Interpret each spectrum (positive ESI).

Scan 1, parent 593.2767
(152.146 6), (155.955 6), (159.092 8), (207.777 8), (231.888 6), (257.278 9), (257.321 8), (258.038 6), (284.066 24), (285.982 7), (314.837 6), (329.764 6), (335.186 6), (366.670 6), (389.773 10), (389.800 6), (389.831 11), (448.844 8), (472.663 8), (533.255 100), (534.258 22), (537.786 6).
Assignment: Precursor loses C2H4O2 to 533.255. Observed at 34.0 min.

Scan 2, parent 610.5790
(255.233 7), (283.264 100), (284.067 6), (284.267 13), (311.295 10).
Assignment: Tentative formulas, best first: C38H76NO4+ 0.70. Assuming C38H76NO4+: main product ions: 311.295 C20H39O2+, 283.264 C18H35O2+, 255.233 C16H31O2+. Observed at 36.9 min.

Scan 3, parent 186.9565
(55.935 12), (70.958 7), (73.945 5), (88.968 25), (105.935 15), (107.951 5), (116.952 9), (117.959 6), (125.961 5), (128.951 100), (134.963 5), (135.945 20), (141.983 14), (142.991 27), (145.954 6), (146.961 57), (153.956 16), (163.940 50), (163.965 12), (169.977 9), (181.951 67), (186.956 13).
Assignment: Likely inorganic or metal-containing ion. (p = 0.80). Observed at 38.4 min.

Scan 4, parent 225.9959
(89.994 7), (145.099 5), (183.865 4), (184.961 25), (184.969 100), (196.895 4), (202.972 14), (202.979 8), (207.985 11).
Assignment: Probably not a sample metabolite as such: iron adduct ion, FeC11H8NO+. (p = 0.54). Observed at 38.7 min.

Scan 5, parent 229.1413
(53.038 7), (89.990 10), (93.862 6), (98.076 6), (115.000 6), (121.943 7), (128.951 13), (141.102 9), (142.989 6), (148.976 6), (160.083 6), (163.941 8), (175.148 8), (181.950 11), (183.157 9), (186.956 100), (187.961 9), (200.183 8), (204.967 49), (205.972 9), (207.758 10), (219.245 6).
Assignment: No annotation. Observed at 39.2 min.

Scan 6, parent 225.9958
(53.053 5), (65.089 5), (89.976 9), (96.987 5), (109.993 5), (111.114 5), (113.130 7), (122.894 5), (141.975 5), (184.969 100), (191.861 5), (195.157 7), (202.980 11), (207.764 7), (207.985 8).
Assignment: Probably not a sample metabolite as such: iron adduct ion, FeC11H8NO+. (p = 0.54). Observed at 45.2 min.

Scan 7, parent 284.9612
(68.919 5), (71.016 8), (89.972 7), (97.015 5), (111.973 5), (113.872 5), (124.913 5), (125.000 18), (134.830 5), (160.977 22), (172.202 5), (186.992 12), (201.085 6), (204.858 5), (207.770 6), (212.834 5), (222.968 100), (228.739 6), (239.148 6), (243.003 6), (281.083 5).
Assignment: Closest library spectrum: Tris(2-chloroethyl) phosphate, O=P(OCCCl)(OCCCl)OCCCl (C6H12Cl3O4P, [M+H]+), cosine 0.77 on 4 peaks; too weak to name it. Observed at 45.5 min.

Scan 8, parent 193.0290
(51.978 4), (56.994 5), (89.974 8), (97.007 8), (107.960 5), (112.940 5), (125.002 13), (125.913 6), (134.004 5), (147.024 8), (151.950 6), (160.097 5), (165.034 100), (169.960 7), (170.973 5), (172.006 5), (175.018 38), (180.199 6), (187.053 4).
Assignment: Tentative formulas, best first: C5H9N2O4S+ 0.08. Precursor loses H2O to 175.018, CO to 165.034. Observed at 45.8 min.

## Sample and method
Organism listed for the study: Actinobacteria
Project: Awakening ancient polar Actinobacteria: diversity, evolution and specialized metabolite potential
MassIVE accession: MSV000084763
